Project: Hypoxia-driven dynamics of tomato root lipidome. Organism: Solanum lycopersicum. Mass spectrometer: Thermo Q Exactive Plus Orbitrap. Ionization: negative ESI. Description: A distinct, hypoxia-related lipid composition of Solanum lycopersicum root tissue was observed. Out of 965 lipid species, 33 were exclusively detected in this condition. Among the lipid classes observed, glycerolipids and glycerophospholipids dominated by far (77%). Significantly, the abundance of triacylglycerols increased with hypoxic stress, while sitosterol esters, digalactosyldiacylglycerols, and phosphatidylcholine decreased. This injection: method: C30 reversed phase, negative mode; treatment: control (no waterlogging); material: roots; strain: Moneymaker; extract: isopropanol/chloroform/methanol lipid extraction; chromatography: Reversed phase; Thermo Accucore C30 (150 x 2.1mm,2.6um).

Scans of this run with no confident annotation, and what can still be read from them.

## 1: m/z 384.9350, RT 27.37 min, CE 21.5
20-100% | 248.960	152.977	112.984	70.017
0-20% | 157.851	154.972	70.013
Reads as inorganic or metal-containing ion. (p = 0.80)

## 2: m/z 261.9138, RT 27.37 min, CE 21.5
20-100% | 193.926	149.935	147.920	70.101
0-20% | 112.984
Reads as inorganic or metal-containing ion. (p = 0.80)

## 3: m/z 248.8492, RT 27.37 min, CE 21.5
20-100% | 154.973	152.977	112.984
Reads as inorganic or metal-containing ion. (p = 0.80) The spectrum may be mixed.
